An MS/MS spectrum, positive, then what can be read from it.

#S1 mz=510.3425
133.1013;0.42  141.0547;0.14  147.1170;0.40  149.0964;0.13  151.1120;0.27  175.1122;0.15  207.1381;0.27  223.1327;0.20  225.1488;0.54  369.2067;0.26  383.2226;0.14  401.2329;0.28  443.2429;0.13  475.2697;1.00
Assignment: Likely formula C28H44O7 ([M+NH4]+, ion C28H48NO7+). A better scan would help confirm this. Eluted at 639 s.
Fragment ions: 225.1488 = C13H21O3+ | 223.1327 = C13H19O3+ | 207.1381 = C13H19O2+ | 175.1122 = C12H15O+ | 151.1120 = C10H15O+ | 149.0964 = C10H13O+ | 147.1170 = C11H15+ | 141.0547 = C7H9O3+ | 133.1013 = C10H13+

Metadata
Source given for the study: Ocean Environmental Samples
Instrument: Q Exactive
Method: Q Exactive
Setting: ocean, CCE P2107 cruise
Dataset: 220420 CCEP2107JA EnvMetabOrbi
MassIVE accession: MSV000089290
